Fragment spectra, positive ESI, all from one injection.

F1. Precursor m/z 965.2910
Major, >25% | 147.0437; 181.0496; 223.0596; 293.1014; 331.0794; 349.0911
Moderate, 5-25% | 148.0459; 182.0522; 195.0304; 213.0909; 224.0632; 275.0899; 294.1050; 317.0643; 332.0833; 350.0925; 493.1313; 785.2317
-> Ion C44H53O24+, likely [M+H]+ of C44H52O24; structure open. (p = 0.87). Elutes at 5.1 min.
Peak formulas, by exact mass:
- 147.0437: C9H7O2+
- 181.0496: C9H9O4+
- 213.0909: C14H13O2+
- 223.0596: C11H11O5+
- 275.0899: C15H15O5+
- 293.1014: C15H17O6+
- 317.0643: C16H13O7+
- 331.0794: C17H15O7+
- 349.0911: C17H17O8+
- 493.1313: C23H25O12+

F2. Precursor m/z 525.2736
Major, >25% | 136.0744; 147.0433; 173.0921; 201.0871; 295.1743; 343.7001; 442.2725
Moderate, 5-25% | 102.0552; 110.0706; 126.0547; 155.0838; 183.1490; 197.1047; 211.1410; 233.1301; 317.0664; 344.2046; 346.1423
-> By mass alone: 110.0706 C5H8N3+, 102.0552 C4H8NO2+. Elutes at 5.2 min.

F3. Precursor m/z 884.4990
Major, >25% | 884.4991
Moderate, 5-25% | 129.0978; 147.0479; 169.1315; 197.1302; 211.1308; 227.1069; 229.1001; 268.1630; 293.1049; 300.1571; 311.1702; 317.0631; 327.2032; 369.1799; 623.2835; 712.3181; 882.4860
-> Tentative composition C45H74NO16+. (p = 0.66). Elutes at 5.2 min.
Peak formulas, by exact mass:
- 227.1069: C15H15O2+
- 229.1001: C18H13+
- 293.1049: C18H15NO3+•
- 300.1571: C18H22NO3+
- 311.1702: C13H27O8+
- 317.0631: C16H13O7+
- 369.1799: C18H27NO7+•
- 712.3181: C34H50NO15+
- 884.4991: precursor

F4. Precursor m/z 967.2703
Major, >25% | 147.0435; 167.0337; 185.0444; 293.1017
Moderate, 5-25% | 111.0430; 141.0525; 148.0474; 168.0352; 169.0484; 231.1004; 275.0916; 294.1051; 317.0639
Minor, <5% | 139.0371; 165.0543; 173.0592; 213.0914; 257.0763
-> Tentative composition C43H51O25+. This spectrum alone may not be enough to confirm it. (p = 0.58). Elutes at 5.2 min.
Peak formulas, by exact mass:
- 111.0430: C6H7O2+
- 147.0435: C9H7O2+
- 167.0337: C8H7O4+
- 169.0484: C8H9O4+
- 185.0444: C8H9O5+
- 231.1004: C14H15O3+
- 275.0916: C15H15O5+
- 293.1017: C15H17O6+
- 317.0639: C16H13O7+

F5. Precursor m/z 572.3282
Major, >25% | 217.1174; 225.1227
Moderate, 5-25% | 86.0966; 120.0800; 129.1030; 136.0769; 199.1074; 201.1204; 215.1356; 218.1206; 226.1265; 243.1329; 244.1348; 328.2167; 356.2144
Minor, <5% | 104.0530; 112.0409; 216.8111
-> Ion C26H46N5O9+, likely [M+H]+ of C26H45N5O9; structure open. Class: Polypeptides. (p = 0.78). Elutes at 5.3 min.
Peak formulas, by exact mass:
- 86.0966: C5H12N+
- 120.0800: C8H10N+
- 129.1030: C6H13N2O+
- 199.1074: C9H15N2O3+
- 217.1174: C9H17N2O4+
- 225.1227: C11H17N2O3+
- 243.1329: C11H19N2O4+
- 328.2167: C11H30N5O6+
- 356.2144: C12H30N5O7+

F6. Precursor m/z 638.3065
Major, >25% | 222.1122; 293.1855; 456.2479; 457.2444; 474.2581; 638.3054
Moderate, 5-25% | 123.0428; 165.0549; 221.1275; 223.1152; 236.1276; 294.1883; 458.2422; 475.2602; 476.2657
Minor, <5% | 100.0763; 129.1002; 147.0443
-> [M+H]+ of C34H43N3O9; best candidate, uncertain: O=C(CCc1ccc(O)c(O)c1)NCCCCN(CCCNC(=O)CCc1ccc(O)c(O)c1)C(=O)CCc1ccc(O)c(O)c1. Class: Phenols. (p = 0.59). Elutes at 5.3 min.
Ranked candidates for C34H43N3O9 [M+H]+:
- O=C(CCc1ccc(O)c(O)c1)NCCCCN(CCCNC(=O)CCc1ccc(O)c(O)c1)C(=O)CCc1ccc(O)c(O)c1: 59%
- none of these: 41%
Peak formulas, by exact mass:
- 165.0549: C9H9O3+
- 221.1275: C12H17N2O2+
- 222.1122: C12H16NO3+
- 236.1276: C13H18NO3+
- 293.1855: C16H25N2O3+
- 456.2479: C25H34N3O5+
- 458.2422: C28H32N3O3+
- 474.2581: C25H36N3O6+
- 638.3054: precursor

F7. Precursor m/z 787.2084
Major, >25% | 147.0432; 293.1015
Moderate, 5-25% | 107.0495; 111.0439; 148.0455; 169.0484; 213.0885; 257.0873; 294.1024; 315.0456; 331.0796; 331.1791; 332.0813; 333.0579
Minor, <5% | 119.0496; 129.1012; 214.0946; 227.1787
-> Tentative composition C37H39O19+. (p = 0.82). Elutes at 5.3 min.
Peak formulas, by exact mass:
- 107.0495: C7H7O+
- 111.0439: C6H7O2+
- 119.0496: C8H7O+
- 147.0432: C9H7O2+
- 169.0484: C8H9O4+
- 227.1787: C17H23+
- 257.0873: C8H17O9+
- 293.1015: C15H17O6+
- 331.0796: C17H15O7+
- 333.0579: C16H13O8+

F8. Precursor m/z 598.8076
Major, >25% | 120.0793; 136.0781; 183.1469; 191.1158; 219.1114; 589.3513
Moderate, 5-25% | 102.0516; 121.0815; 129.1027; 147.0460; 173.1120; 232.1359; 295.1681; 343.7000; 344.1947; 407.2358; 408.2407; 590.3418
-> By mass alone: 129.1027 C6H13N2O+. Elutes at 5.4 min.

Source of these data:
Species: Solanum tuberosum
Mass spectrometer: maXis Impact
Study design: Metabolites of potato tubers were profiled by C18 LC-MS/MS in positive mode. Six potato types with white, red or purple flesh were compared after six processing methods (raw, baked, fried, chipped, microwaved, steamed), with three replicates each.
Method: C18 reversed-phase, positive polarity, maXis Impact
Material: potato tuber
Flesh color: Purple
Strain: All Blue
Treatment: raw (unprocessed)
Study: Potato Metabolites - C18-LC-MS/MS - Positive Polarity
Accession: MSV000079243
